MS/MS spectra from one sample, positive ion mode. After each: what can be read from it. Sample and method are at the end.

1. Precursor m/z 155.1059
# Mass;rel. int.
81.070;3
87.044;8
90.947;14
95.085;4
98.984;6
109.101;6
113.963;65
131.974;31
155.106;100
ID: Best ion formula, uncertain: C9H15O2+. Much of the strong signal is not assigned to this ion. tR 337 s.

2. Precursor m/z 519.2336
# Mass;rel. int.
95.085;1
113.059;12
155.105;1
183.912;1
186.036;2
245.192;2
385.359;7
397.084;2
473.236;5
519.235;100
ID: Ion formula C29H36NaO7+; adduct and structure open. Another ion of the same compound would help confirm this. tR 337 s.

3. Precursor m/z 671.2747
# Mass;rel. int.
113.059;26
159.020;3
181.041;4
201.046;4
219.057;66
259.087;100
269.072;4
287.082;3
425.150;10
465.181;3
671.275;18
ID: Low-mass fragments fit 113.059 C6H9O2+. Ranked ion formulas (unconfirmed): C39H44O8P+ (score 0.11, explains 100%). tR 338 s.

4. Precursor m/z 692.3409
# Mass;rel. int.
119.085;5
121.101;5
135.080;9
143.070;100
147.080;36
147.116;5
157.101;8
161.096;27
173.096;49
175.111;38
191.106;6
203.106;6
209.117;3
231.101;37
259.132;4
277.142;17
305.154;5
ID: Low-mass fragments fit 157.101 C12H13+, 143.070 C7H11O3+. Ranked ion formulas (unconfirmed): C39H50NO10+ (score 0.43, explains 97%). tR 339 s.

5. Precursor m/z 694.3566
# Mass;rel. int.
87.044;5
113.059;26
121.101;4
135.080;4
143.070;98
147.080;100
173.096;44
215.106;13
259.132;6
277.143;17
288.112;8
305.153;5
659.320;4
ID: Best ion formula, uncertain: C40H48N5O6+. (p = 0.64). tR 329 s.
Assigned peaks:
  87.044 C4H7O2+
  113.059 C6H9O2+
  135.080 C9H11O+
  143.070 C7H11O3+
  147.080 C10H11O+
  173.096 C12H13O+
  215.106 C14H15O2+
  259.132 C16H19O3+
  288.112 C18H14N3O+
  305.153 C21H21O2+
  659.320 C40H43N4O5+ loss of H2O + NH3

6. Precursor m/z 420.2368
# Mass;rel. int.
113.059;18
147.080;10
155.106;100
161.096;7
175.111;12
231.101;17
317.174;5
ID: Ion C23H34NO6+, likely [M+NH4]+ of C23H30O6; structure open. (p = 0.75). tR 339 s.
Assigned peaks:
  113.059 C6H9O2+
  147.080 C10H11O+
  155.106 C9H15O2+
  161.096 C11H13O+
  175.111 C12H15O+
  231.101 C14H15O3+
  317.174 C19H25O4+

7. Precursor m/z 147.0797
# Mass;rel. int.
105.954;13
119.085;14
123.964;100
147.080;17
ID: Best ion formula, uncertain: C10H11O+. Much of the strong signal is not assigned to this ion. tR 338 s.

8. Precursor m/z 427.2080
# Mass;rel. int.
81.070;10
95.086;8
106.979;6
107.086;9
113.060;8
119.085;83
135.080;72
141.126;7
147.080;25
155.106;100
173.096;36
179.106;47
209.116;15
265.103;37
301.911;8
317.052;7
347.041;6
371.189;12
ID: Low-mass fragments fit 155.106 C9H15O2+, 135.080 C9H11O+, 119.085 C9H11+, 113.060 C6H9O2+, 107.086 C8H11+, 95.086 C7H11+, 81.070 C6H9+. Ranked ion formulas (unconfirmed): C23H32NaO6+ (score 0.29, explains 84%). tR 327 s.

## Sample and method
Species: Homo sapiens
Acquired on: Q Exactive
Sample: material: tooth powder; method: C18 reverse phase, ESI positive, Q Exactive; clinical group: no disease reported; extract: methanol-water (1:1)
Dataset: phase2 1000 teeth
